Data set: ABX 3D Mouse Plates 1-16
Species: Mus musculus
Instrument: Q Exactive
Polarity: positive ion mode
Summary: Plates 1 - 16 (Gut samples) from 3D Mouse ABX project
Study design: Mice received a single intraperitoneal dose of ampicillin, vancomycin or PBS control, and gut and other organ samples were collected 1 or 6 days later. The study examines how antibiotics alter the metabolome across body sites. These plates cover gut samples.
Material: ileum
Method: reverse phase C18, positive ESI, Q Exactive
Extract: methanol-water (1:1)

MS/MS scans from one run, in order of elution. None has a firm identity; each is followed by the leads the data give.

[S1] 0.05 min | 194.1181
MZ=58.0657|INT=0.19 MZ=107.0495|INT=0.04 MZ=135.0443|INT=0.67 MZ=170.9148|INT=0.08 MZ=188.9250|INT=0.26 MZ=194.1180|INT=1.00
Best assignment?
[M]+ of C11H16NO2; a weak lead is (4-carboxyphenyl)methyl-trimethylazanium, C[N+](C)(C)Cc1ccc(C(=O)O)cc1 or something close to it. Estimated probability 0.52.
Fragment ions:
58.0657 C3H8N+ (C8H8O2 lost)
107.0495 C7H7O+ (C4H9NO lost)
135.0443 C8H7O2+ (C3H9N lost)
194.1180 C11H16NO2+ (precursor)
Ranked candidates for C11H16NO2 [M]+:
(4-carboxyphenyl)methyl-trimethylazanium, C[N+](C)(C)Cc1ccc(C(=O)O)cc1 39%
(3-carboxyphenyl)methyl-trimethylazanium, C[N+](C)(C)Cc1cccc(C(=O)O)c1 3%
something else 58%

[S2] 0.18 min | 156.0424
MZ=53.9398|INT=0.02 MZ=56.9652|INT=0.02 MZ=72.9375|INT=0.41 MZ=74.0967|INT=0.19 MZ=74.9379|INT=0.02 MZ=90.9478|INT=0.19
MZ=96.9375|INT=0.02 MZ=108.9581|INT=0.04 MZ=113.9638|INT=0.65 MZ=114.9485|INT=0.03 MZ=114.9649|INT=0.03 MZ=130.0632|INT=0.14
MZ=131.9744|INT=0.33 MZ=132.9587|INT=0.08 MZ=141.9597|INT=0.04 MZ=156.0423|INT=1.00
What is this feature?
Likely inorganic or metal-containing ion. A better scan would help confirm this. Estimated probability 0.76.

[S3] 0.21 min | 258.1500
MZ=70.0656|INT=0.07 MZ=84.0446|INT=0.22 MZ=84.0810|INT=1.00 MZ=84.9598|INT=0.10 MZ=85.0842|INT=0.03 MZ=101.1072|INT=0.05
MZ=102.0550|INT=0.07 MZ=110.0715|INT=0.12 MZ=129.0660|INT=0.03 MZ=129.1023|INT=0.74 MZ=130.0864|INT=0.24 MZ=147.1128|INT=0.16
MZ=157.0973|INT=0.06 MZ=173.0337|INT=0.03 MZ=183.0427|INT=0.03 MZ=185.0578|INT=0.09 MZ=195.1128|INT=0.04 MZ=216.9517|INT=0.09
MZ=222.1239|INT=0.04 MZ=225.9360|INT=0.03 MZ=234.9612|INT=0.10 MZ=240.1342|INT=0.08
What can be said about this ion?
Small ions: 110.0715 C5H8N3+, 102.0550 C4H8NO2+, 84.0810 C5H10N+, 84.0446 C4H6NO+, 70.0656 C4H8N+. Often a marker: 84.0810 (lysine or pipecolate immonium), 84.0446 (glutamate or glutamine fragment); isomers are possible. No formula scored well. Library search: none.

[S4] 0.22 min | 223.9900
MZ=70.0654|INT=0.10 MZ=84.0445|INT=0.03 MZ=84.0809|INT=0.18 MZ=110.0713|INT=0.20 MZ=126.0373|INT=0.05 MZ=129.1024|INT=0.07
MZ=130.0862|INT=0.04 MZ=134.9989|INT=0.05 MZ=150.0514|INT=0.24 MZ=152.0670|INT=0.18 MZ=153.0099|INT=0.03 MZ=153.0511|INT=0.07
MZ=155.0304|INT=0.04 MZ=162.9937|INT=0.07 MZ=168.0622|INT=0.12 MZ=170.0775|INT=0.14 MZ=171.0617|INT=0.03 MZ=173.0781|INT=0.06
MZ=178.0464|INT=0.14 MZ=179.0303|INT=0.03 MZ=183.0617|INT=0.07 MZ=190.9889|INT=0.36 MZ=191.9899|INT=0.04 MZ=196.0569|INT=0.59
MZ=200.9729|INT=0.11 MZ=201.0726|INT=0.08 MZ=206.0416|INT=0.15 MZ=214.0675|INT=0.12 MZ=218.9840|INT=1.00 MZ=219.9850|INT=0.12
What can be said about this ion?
No formula scored well. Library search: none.

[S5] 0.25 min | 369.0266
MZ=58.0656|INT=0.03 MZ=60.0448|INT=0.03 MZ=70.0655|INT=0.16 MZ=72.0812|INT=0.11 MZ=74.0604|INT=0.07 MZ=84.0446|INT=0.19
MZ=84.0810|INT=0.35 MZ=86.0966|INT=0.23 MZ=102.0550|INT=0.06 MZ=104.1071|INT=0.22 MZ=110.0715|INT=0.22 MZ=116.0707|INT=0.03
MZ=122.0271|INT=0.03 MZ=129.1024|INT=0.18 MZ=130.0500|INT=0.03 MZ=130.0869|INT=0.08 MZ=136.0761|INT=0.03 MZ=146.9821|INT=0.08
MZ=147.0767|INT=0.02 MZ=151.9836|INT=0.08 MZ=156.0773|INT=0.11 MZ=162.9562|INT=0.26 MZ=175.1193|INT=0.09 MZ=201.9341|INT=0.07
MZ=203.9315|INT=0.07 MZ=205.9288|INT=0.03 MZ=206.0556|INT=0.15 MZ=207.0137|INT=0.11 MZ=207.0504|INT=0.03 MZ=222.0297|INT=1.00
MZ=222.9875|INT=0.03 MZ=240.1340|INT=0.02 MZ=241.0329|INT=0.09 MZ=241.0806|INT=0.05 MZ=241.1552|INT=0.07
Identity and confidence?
Small ions: 130.0869 C6H12NO2+, 129.1024 C6H13N2O+, 110.0715 C5H8N3+, 104.1071 C5H14NO+, 102.0550 C4H8NO2+, 86.0966 C5H12N+, 84.0810 C5H10N+, 84.0446 C4H6NO+, 74.0604 C3H8NO+, 72.0812 C4H10N+, 70.0655 C4H8N+. Often a marker: 110.0715 (histidine immonium), 104.1071 (choline), 86.0966 (leucine or isoleucine immonium); isomers are possible. No formula scored well. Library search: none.

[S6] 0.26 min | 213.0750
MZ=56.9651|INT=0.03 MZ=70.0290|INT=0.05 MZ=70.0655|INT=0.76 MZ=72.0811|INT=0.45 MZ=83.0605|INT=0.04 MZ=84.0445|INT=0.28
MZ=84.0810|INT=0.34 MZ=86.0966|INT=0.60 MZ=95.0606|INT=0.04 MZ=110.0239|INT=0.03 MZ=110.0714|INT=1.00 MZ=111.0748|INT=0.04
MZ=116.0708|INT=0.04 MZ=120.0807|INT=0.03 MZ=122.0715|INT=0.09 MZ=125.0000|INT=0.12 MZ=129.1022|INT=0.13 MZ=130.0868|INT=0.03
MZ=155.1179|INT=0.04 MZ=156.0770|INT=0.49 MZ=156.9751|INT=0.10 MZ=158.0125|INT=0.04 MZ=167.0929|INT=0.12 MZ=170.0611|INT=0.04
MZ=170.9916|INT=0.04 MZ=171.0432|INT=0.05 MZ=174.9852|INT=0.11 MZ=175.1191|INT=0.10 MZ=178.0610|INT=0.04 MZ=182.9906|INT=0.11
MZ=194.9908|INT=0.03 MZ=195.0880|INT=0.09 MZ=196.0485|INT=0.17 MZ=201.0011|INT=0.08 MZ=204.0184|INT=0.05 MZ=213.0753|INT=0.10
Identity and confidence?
[M+K]+ of C6H14N4O2; a weak lead is Arginine, NC(N)=NCCCC(N)C(=O)O or something close to it. Estimated probability 0.56.
Fragment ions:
70.0290 C3H4NO+ (C3H10KN3O lost)
70.0655 C4H8N+ (C2H6KN3O2 lost)
72.0811 C4H10N+ (C2H4KN3O2 lost)
83.0605 C4H7N2+ (C2H7KN2O2 lost)
84.0445 C4H6NO+ (C2H8KN3O lost)
84.0810 C5H10N+ (CH4KN3O2 lost)
86.0966 C5H12N+ (CH2KN3O2 lost)
110.0714 C5H8N3+ (CH6KNO2 lost)
122.0715 C6H8N3+ (H6KNO2 lost)
125.0000 C4H6KO2+ (C2H8N4 lost)
129.1022 C6H13N2O+ (HKN2O lost)
156.0770 C6H10N3O2+ (H4KN lost)
196.0485 C6H11KN3O2+ (NH3 lost)
213.0753 C6H14KN4O2+ (precursor)
Ranked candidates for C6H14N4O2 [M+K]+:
Arginine, NC(N)=NCCCC(N)C(=O)O 32%
something else 68%

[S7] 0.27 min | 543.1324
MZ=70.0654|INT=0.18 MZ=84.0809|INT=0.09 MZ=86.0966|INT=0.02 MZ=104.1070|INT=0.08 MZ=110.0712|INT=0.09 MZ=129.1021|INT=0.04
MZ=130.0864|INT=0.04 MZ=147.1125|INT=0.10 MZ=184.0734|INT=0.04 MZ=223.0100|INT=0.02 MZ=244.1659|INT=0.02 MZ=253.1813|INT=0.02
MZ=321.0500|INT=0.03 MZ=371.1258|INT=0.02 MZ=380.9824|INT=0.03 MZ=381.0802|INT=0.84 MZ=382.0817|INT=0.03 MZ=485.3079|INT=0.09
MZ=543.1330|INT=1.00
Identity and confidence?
Mass differences fit C6H10O5 to 381.0802. Small ions: 147.1125 C6H15N2O2+, 110.0712 C5H8N3+, 104.1070 C5H14NO+, 84.0809 C5H10N+, 70.0654 C4H8N+. Often a marker: 70.0654 (proline immonium); isomers are possible. No formula scored well. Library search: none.

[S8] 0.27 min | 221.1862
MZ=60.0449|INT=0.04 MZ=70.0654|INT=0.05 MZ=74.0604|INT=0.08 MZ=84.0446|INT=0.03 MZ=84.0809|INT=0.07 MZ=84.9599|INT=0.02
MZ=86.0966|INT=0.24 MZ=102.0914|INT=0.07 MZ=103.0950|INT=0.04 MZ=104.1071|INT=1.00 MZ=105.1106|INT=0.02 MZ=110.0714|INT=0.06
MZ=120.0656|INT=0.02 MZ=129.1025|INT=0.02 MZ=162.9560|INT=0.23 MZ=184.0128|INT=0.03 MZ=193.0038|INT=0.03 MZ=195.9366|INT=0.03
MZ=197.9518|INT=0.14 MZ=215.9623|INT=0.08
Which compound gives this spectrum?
Small ions: 104.1071 C5H14NO+, 102.0914 C5H12NO+, 86.0966 C5H12N+, 74.0604 C3H8NO+. Often a marker: 104.1071 (choline), 86.0966 (leucine or isoleucine immonium); isomers are possible. Candidate ion formulas, none certain: C10H25N2O3+ (score 0.22, explains 54%). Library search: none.

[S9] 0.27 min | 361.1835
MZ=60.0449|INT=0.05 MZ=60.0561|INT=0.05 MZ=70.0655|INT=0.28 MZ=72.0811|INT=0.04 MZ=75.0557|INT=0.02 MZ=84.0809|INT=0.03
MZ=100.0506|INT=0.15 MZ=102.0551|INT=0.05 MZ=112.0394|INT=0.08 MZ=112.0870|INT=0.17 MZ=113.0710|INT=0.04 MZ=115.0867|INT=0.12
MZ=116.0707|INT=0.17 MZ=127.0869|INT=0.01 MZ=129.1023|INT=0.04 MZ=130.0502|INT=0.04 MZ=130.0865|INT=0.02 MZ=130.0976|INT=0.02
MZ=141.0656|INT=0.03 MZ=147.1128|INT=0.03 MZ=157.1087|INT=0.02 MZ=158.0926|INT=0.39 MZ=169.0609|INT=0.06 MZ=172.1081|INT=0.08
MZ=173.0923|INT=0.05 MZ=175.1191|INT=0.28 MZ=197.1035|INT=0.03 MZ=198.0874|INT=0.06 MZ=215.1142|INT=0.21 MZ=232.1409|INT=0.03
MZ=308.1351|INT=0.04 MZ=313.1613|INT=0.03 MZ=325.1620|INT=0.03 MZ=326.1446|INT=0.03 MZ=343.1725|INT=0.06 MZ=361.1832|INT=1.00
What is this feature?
Best ion formula, uncertain: C13H25N6O6+. Estimated probability 0.69.
Fragment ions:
60.0449 C2H6NO+
70.0655 C4H8N+
72.0811 C4H10N+
75.0557 C2H7N2O+
84.0809 C5H10N+
100.0506 C3H6N3O+
102.0551 C4H8NO2+
112.0394 C5H6NO2+
112.0870 C5H10N3+
113.0710 C5H9N2O+
115.0867 C5H11N2O+
116.0707 C5H10NO2+
129.1023 C6H13N2O+
130.0502 C5H8NO3+
130.0865 C6H12NO2+
130.0976 C5H12N3O+
141.0656 C6H9N2O2+
147.1128 C6H15N2O2+
158.0926 C6H12N3O2+
169.0609 C7H9N2O3+ (C6H16N4O3 lost)
172.1081 C7H14N3O2+ (C6H11N3O4 lost)
173.0923 C7H13N2O3+ (C6H12N4O3 lost)
175.1191 C6H15N4O2+ (C7H10N2O4 lost)
197.1035 C8H13N4O2+ (C5H12N2O4 lost)
198.0874 C8H12N3O3+ (C5H13N3O3 lost)
215.1142 C8H15N4O3+ (C5H10N2O3 lost)
232.1409 C8H18N5O3+ (C5H7NO3 lost)
308.1351 C13H18N5O4+ (2 H2O + NH3 lost)
313.1613 C12H21N6O4+ (CH4O2 lost)
325.1620 C13H21N6O4+ (2 H2O lost)
343.1725 C13H23N6O5+ (H2O lost)
361.1832 C13H25N6O6+ (precursor)

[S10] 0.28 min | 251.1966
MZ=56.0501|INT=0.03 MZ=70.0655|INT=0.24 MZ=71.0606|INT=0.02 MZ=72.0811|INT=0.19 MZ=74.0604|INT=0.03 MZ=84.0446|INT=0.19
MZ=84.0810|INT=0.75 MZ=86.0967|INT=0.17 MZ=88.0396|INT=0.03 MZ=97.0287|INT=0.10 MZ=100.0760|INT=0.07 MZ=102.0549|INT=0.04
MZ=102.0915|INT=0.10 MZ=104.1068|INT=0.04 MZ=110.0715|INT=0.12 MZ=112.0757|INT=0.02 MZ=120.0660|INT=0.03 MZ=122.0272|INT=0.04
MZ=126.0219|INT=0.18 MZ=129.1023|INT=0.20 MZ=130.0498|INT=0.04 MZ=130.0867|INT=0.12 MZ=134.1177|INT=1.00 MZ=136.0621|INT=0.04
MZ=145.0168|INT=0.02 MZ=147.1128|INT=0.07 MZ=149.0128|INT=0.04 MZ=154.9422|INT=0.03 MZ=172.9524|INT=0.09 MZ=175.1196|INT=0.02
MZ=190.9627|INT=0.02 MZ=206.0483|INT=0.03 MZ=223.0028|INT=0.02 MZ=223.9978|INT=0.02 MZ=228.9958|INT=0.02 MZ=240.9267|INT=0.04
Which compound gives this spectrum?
The ion is C11H27N2O4+. Class: Carboxylic acids and derivatives. A better scan would help confirm this. Estimated probability 0.92.
Fragment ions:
70.0655 C4H8N+ (C7H19NO4 lost)
72.0811 C4H10N+ (C7H17NO4 lost)
84.0446 C4H6NO+ (C7H21NO3 lost)
84.0810 C5H10N+ (C6H17NO4 lost)
86.0967 C5H12N+ (C6H15NO4 lost)
97.0287 C5H5O2+ (C6H22N2O2 lost)
100.0760 C5H10NO+ (C6H17NO3 lost)
102.0549 C4H8NO2+ (C7H19NO2 lost)
102.0915 C5H12NO+ (C6H15NO3 lost)
104.1068 C5H14NO+ (C6H13NO3 lost)
129.1023 C6H13N2O+ (C5H14O3 lost)
130.0498 C5H8NO3+ (C6H19NO lost)
130.0867 C6H12NO2+ (C5H15NO2 lost)
134.1177 C6H16NO2+ (C5H11NO2 lost)
147.1128 C6H15N2O2+ (C5H12O2 lost)
Ranked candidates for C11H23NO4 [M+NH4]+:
tert-butyl N,N-bis(2-methoxyethyl)carbamate, COCCN(CCOC)C(=O)OC(C)(C)C 25%
something else 75%

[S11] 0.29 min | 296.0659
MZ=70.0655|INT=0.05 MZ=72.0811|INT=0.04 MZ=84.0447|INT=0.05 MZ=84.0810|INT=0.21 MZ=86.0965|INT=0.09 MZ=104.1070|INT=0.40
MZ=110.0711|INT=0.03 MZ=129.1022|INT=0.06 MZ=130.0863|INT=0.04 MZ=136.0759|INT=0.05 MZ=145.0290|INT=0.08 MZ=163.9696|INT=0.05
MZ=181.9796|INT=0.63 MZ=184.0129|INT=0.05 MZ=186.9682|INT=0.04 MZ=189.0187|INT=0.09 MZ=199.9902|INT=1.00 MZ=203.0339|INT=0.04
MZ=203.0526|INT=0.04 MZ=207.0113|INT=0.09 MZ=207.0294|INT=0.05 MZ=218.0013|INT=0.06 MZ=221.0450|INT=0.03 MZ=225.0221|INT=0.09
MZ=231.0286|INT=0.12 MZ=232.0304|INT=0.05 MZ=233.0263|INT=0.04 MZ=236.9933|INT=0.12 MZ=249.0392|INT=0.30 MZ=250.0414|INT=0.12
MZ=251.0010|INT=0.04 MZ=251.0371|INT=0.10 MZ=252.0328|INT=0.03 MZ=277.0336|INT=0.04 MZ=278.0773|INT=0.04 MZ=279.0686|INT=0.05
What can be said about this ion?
The ion is C8H20KNO6P+. A better scan would help confirm this. Much of the strong signal is not assigned to this ion.

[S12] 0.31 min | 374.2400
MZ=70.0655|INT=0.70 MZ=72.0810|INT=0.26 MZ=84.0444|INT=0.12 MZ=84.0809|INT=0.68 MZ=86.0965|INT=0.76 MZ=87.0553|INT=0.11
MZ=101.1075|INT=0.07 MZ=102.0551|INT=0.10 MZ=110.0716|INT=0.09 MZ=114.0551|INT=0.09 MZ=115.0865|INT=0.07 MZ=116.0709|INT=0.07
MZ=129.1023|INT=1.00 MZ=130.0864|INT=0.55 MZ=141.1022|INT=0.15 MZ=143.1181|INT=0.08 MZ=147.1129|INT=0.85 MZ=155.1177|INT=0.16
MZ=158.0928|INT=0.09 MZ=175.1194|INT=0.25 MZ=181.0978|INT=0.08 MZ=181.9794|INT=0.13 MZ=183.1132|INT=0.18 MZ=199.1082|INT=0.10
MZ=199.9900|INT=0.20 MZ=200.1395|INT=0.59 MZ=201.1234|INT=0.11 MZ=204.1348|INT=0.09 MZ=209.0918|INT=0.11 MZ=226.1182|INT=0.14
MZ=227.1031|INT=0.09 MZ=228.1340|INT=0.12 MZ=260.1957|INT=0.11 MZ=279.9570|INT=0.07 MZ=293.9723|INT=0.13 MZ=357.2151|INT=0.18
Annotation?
[M+H]+ of C16H31N5O5; a weak lead is asparagylleucyllysine, CC(C)CC(NC(=O)C(N)CC(N)=O)C(=O)NC(CCCCN)C(=O)O or something close to it. Class: Polypeptides. Estimated probability 0.51.
Fragment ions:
70.0655 C4H8N+
72.0810 C4H10N+
84.0444 C4H6NO+
84.0809 C5H10N+
86.0965 C5H12N+
87.0553 C3H7N2O+
101.1075 C5H13N2+
102.0551 C4H8NO2+
110.0716 C5H8N3+
114.0551 C5H8NO2+
115.0865 C5H11N2O+
116.0709 C5H10NO2+
129.1023 C6H13N2O+
130.0864 C6H12NO2+
141.1022 C7H13N2O+
143.1181 C7H15N2O+
147.1129 C6H15N2O2+
155.1177 C8H15N2O+
158.0928 C6H12N3O2+
175.1194 C6H15N4O2+ (C10H17NO3 lost)
181.0978 C9H13N2O2+ (C7H19N3O3 lost)
183.1132 C9H15N2O2+ (C7H17N3O3 lost)
199.1082 C9H15N2O3+ (C7H17N3O2 lost)
200.1395 C9H18N3O2+ (C7H14N2O3 lost)
201.1234 C9H17N2O3+ (C7H15N3O2 lost)
204.1348 C8H18N3O3+ (C8H14N2O2 lost)
226.1182 C10H16N3O3+ (C6H16N2O2 lost)
227.1031 C10H15N2O4+ (C6H17N3O lost)
228.1340 C10H18N3O3+ (C6H14N2O2 lost)
357.2151 C16H29N4O5+ (NH3 lost)
Ranked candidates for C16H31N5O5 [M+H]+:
asparagylleucyllysine, CC(C)CC(NC(=O)C(N)CC(N)=O)C(=O)NC(CCCCN)C(=O)O 21%
asparagylisoleucyllysine, CCC(C)C(NC(=O)C(N)CC(N)=O)C(=O)NC(CCCCN)C(=O)O 7%
something else 72%

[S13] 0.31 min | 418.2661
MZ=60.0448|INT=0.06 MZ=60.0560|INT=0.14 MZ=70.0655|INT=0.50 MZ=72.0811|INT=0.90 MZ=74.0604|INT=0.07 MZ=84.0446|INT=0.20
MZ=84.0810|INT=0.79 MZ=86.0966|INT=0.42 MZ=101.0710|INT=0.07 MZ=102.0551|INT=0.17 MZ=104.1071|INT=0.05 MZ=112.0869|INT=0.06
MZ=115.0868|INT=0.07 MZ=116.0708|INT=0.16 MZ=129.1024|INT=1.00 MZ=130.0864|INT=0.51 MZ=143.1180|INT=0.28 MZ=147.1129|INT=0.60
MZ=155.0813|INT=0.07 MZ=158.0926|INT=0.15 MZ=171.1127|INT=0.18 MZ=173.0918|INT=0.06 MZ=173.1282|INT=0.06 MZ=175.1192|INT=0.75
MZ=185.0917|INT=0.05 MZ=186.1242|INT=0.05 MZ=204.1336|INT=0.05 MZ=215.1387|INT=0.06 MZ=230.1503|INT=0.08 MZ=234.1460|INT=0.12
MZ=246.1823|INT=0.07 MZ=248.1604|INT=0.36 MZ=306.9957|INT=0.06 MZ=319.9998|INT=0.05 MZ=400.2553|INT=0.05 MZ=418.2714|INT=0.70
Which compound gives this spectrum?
Candidate ion formulas, none certain: C18H36N5O6+ (score 0.82, explains 100%). Top candidate: [M+H]+ of C18H35N5O6. Assuming C18H36N5O6+: assigned ions: 400.2553 C18H34N5O5+, 248.1604 C10H22N3O4+, 246.1823 C11H24N3O3+, 234.1460 C9H20N3O4+, 230.1503 C10H20N3O3+, 215.1387 C10H19N2O3+, 204.1336 C8H18N3O3+, 186.1242 C8H16N3O2+, 185.0917 C8H13N2O3+, 175.1192 C6H15N4O2+, 173.1282 C8H17N2O2+, 173.0918 C7H13N2O3+, 171.1127 C8H15N2O2+, 158.0926 C6H12N3O2+, 155.0813 C7H11N2O2+, 147.1129 C6H15N2O2+, 143.1180 C7H15N2O+, 130.0864 C6H12NO2+, 129.1024 C6H13N2O+, 116.0708 C5H10NO2+, 115.0868 C5H11N2O+, 112.0869 C5H10N3+, 104.1071 C5H14NO+, 102.0551 C4H8NO2+, 101.0710 C4H9N2O+, 86.0966 C5H12N+, 84.0810 C5H10N+, 84.0446 C4H6NO+, 74.0604 C3H8NO+, 72.0811 C4H10N+, 70.0655 C4H8N+, 60.0448 C2H6NO+. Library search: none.

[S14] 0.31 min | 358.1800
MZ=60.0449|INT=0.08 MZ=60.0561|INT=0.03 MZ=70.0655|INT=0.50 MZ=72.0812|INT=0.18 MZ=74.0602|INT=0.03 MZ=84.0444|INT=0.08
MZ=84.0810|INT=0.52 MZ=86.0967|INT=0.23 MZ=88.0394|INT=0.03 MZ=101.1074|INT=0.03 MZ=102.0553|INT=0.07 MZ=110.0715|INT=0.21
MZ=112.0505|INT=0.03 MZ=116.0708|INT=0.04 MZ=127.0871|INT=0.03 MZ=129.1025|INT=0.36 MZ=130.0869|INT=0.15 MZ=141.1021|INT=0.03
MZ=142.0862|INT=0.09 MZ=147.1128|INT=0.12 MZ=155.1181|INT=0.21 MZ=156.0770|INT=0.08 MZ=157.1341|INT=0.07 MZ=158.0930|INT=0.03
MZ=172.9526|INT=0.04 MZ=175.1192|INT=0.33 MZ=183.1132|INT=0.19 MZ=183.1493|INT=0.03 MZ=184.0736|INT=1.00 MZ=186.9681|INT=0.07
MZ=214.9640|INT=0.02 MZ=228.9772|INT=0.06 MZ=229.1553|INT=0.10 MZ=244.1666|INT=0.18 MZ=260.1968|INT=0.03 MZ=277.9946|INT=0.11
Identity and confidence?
Small ions: 157.1341 C8H17N2O+, 156.0770 C6H10N3O2+, 155.1181 C8H15N2O+, 147.1128 C6H15N2O2+, 142.0862 C7H12NO2+, 130.0869 C6H12NO2+, 129.1025 C6H13N2O+, 110.0715 C5H8N3+, 102.0553 C4H8NO2+, 86.0967 C5H12N+, 84.0810 C5H10N+, 84.0444 C4H6NO+, 72.0812 C4H10N+, 70.0655 C4H8N+, 60.0449 C2H6NO+. Often a marker: 110.0715 (histidine immonium), 84.0810 (lysine or pipecolate immonium), 70.0655 (proline immonium); isomers are possible. Candidate ion formulas, none certain: C16H28N3O4S+ (score 0.28, explains 90%). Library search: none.

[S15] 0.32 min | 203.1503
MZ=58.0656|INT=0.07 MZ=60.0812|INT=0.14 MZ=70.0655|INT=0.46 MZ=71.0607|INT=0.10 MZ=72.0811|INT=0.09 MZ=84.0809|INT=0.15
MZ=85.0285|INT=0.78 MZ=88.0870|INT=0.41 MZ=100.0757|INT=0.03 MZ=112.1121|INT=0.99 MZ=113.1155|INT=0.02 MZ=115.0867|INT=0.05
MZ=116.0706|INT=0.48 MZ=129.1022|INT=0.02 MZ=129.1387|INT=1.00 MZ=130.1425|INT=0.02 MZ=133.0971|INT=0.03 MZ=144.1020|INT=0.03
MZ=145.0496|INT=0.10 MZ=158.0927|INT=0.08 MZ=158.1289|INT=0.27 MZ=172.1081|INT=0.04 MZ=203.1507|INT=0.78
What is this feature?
Likely formula C8H18N4O2 ([M+H]+, ion C8H19N4O2+). Estimated probability 0.83.
Fragment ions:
58.0656 C3H8N+ (C5H11N3O2 lost)
60.0812 C3H10N+ (C5H9N3O2 lost)
70.0655 C4H8N+ (C4H11N3O2 lost)
71.0607 C3H7N2+ (C5H12N2O2 lost)
72.0811 C4H10N+ (C4H9N3O2 lost)
84.0809 C5H10N+ (C3H9N3O2 lost)
85.0285 C4H5O2+ (C4H14N4 lost)
88.0870 C3H10N3+ (C5H9NO2 lost)
112.1121 C7H14N+ (CH5N3O2 lost)
115.0867 C5H11N2O+ (C3H8N2O lost)
116.0706 C5H10NO2+ (C3H9N3 lost)
129.1387 C7H17N2+ (CH2N2O2 lost)
158.0927 C6H12N3O2+ (C2H7N lost)
158.1289 C7H16N3O+ (CH3NO lost)
203.1507 C8H19N4O2+ (precursor)
Ranked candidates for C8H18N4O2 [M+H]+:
Symmetric dimethylarginine, CN=C(NC)NCCCC(N)C(=O)O 24%
something else 76%
